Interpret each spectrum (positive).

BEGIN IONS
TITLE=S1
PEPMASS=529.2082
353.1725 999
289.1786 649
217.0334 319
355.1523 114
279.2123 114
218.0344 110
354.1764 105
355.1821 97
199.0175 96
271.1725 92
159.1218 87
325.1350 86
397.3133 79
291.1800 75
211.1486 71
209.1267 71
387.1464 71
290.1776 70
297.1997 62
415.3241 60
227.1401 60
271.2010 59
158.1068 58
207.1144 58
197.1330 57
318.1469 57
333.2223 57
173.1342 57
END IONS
Ranked ion formulas (unconfirmed): C32H30N2NaO4+, score 0.56. If right, neutral C32H30N2O4, [M+Na]+. Under C32H30N2NaO4+: fragment formulas: 355.1523 C28H19+, 271.1725 C18H23O2+, 209.1267 C9H18N2NaO2+, 197.1330 C15H17+, 173.1342 C13H17+. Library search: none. Eluted at 232 s.

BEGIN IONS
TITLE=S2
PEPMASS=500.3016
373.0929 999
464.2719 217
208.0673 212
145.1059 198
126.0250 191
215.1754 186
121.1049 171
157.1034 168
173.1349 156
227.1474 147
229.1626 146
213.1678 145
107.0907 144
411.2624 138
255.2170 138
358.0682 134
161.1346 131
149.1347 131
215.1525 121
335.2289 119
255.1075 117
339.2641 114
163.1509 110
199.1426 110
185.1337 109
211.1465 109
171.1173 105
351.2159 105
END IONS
Ion formula C26H46NO6S+; adduct and structure open. Eluted at 248 s.

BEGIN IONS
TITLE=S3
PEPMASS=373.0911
373.0909 999 precursor
358.0670 539
343.0434 447 C17H11O8+
357.0576 347
273.1226 264
315.0496 263 C16H11O7+
340.0574 227
213.0353 193
330.0757 189
151.0422 185
195.0291 133 C9H7O5+
341.0612 125
329.0638 123 C17H13O7+
287.0578 112 C15H11O6+
359.0631 112
339.0472 106
255.1131 101
197.0795 87
316.0447 85
312.0652 84
217.0859 80 C13H13O3+
327.0488 78 C17H11O7+
198.0190 77
269.0358 70
344.0470 65
329.0319 63 C16H9O8+
342.0281 62
331.0672 61
END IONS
Ion C19H17O8+, likely [M+H]+ of C19H16O8; structure open. Likely class: Flavonoids. Eluted at 216 s.

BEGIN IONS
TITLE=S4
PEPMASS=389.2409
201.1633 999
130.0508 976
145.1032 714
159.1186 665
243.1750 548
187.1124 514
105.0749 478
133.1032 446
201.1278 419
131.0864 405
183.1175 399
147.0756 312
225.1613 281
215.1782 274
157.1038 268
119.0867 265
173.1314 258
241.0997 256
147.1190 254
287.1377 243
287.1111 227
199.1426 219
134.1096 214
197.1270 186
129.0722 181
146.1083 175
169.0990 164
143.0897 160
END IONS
Small ions: 147.0756 C5H11N2O3+, 131.0864 C10H11+. Ranked ion formulas (unconfirmed): C22H33N2O4+, score 0.14. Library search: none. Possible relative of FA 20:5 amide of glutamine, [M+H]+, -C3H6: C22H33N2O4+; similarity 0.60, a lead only. Eluted at 220 s.

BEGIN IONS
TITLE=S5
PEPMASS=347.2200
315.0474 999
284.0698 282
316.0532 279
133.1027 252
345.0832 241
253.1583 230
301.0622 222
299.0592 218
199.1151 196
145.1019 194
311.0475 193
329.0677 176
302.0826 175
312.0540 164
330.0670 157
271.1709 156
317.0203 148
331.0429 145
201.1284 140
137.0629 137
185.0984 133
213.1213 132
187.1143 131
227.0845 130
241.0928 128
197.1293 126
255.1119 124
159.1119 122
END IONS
Ion formula C21H31O4+; adduct and structure open. A better scan would help confirm this. Some main peaks are unassigned, so the spectrum may be mixed. Eluted at 240 s.

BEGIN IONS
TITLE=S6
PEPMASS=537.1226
361.0917 999 C18H17O8+
362.0883 261
346.0690 196
365.2813 195
345.0590 132 C17H13O8+
147.1177 100 C11H15+
383.2875 100
331.0370 86
209.0457 81 C10H9O5+
401.3089 79
145.0963 74
401.2810 74
249.1683 72
339.2681 69
211.1436 68
147.9994 67
227.1120 64
384.2915 57
243.1800 56
303.0521 55 C15H11O7+
121.0658 54 C8H9O+
225.1282 54 C16H17O+
347.0642 54 C13H15O11+
240.1812 53
185.1374 52
328.0545 52
137.0635 51
361.1903 51
END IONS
Ion C24H25O14+, likely [M+H]+ of C24H24O14; structure open. Likely class: Flavonoids. Eluted at 226 s.
Structure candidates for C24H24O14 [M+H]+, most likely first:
- Jaceidin 4'-glucuronide, COc1cc(-c2oc3cc(O)c(OC)c(O)c3c(=O)c2OC)ccc1OC1OC(C(=O)O)C(O)C(O)C1O: 0.10
- 3,5,6-Trihydroxy-3',4',7-trimethoxyflavone 3-glucuronide, COc1ccc(-c2oc3cc(OC)c(O)c(O)c3c(=O)c2OC2OC(C(=O)O)C(O)C(O)C2O)cc1OC: 0.03
- not listed: 0.87

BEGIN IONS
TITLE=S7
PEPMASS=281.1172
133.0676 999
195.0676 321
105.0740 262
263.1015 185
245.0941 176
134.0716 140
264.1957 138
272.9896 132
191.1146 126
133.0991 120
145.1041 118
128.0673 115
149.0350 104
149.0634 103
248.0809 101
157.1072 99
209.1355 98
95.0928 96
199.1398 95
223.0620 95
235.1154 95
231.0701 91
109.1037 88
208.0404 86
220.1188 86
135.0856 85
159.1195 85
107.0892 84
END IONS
Ion formula probably C18H17O3+. Some main peaks are unassigned, so the spectrum may be mixed. Eluted at 259 s.

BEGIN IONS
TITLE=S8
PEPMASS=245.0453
173.0616 999 C11H9O2+
199.0400 172 C12H7O3+
155.0567 161
201.0571 138 C12H9O3+
174.0626 137
245.0428 108 precursor
184.0464 106
200.0470 91
183.0395 81
145.0624 78
147.0493 74
170.0638 71
127.0601 64
115.0535 55 C9H7+
202.0606 54
117.0742 52
105.0762 47
159.0094 47
172.9827 45
211.1570 44
227.1812 44
187.1369 43
157.0582 41
130.0631 40
155.0036 39
171.0498 38
175.0334 38
128.0696 38
END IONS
[M+H]+ of C13H8O5; a weak lead is Urolithin C, O=c1oc2cc(O)ccc2c2cc(O)c(O)cc12 or something close to it. A better scan would help confirm this. Eluted at 216 s.
Structure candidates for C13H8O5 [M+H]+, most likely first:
- Urolithin C, O=c1oc2cc(O)ccc2c2cc(O)c(O)cc12: 0.28
- 4,9,10-trihydroxybenzo[c]chromen-6-one, O=c1oc2c(O)cccc2c2c(O)c(O)ccc12: 0.03
- not listed: 0.69

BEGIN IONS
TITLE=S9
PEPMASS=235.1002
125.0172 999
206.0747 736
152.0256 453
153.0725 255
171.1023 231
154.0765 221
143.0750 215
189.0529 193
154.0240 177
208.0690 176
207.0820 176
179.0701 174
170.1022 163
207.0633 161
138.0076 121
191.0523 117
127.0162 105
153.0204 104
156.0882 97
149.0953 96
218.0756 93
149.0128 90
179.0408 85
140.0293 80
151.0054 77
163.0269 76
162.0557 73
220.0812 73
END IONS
Ranked ion formulas (unconfirmed): C13H16ClN2+, score 0.41. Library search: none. Eluted at 167 s.

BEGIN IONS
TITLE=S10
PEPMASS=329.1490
210.0944 999 C14H12NO+
224.1060 511 C15H14NO+
252.0945 386
253.1010 340
238.0887 328 C15H12NO2+
227.1171 322 C14H15N2O+
255.1018 269 C16H15O3+
182.0978 245 C13H12N+
211.0924 239
313.1165 216 C17H17N2O4+
270.1081 178
225.1053 174 C14H13N2O+
280.0992 160 C17H14NO3+
199.1232 157 C13H15N2+
243.1145 153 C14H15N2O2+
239.0873 145
196.1122 141 C14H14N+
236.1048 132
241.1192 119 C11H17N2O4+
267.1176 110
242.1144 103
269.1303 98 C16H17N2O2+
209.1048 96
183.1013 91
208.0906 87
256.1194 86
265.0863 86 C17H13O3+
181.0887 79
END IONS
Ion formula probably C18H21N2O4+. Eluted at 173 s.
Structure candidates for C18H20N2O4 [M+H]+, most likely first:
- N1-(2-{2-[2-(acetylamino)phenoxy]ethoxy}phenyl)acetamide, CC(=O)Nc1ccccc1OCCOc1ccccc1NC(C)=O: 0.10
- not listed: 0.90

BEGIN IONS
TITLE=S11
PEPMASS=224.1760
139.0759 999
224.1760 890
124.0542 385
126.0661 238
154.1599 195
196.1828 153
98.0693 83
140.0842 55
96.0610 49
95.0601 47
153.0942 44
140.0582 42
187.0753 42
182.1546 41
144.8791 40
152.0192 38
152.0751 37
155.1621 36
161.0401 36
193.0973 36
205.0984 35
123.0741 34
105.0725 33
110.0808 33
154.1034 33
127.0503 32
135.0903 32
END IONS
Precursor loses CO to 196.1828. Small ions: 154.1599 C10H20N+. No formula scored well. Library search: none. Eluted at 260 s.

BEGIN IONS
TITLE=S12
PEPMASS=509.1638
333.1302 999 C16H22NaO6+
159.1217 142
334.1370 127
227.0702 122
283.1099 89
255.1234 88
348.0883 86
107.0548 84
160.0816 82
358.1009 82
331.1217 81
347.0695 81
389.2797 78
180.0736 75
330.1523 75
254.1151 74
421.1564 73
107.0888 71
220.0701 70
193.0891 68
185.1334 67 C14H17+
281.1162 66 C16H18NaO3+
319.2147 66
323.1082 66 C14H20NaO7+
477.1633 65
179.0482 64
205.1119 64
363.1025 63 C16H20NaO8+
END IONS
Ion formula probably C22H30NaO12+. The call may need more than this one scan. Eluted at 209 s.

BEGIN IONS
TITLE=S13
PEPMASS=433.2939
415.2842 999 C26H39O4+
213.1642 510 C16H21+
159.0657 443 C7H11O4+
147.1189 377 C11H15+
227.1773 342
145.1037 337
199.1480 319 C15H19+
109.1031 245 C8H13+
105.0727 236
159.1202 233
416.2958 216
107.0896 211
161.1320 208 C12H17+
415.2186 206
215.1755 205
143.0825 203
191.1082 198 C12H15O2+
416.2611 191
255.2058 174
135.1195 166
175.1490 160 C13H19+
119.0899 149
241.1982 145 C18H25+
255.1102 142
131.0854 135 C10H11+
228.1879 133
229.1627 128
171.1156 118 C13H15+
END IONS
Ion formula probably C26H41O5+. Eluted at 241 s.

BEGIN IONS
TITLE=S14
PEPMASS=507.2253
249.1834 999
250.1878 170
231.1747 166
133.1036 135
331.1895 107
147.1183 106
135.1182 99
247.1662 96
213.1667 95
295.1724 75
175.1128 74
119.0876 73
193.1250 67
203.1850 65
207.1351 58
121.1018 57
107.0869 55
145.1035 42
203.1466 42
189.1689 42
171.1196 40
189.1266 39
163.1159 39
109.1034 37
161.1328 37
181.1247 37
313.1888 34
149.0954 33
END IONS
Small ions: 135.1182 C10H15+, 107.0869 C8H11+. No formula scored well. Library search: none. Eluted at 232 s.

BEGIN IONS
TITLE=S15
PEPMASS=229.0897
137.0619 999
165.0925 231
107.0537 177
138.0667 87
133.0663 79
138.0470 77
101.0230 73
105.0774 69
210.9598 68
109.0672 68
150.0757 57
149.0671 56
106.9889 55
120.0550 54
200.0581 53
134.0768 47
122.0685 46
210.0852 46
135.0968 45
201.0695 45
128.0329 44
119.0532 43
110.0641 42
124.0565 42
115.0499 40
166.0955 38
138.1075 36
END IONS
Ranked ion formulas (unconfirmed): C11H17O3S+, score 0.20. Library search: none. Eluted at 179 s.

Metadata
Source given for the study: animalia
Mass spectrometer: maXis
Preparation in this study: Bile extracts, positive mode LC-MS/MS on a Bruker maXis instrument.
Method: positive mode LC-MS/MS, maXis
Material: bile
Dataset: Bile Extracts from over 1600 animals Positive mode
Tags: Bile Acids, Animals, Bile Salts
Accession: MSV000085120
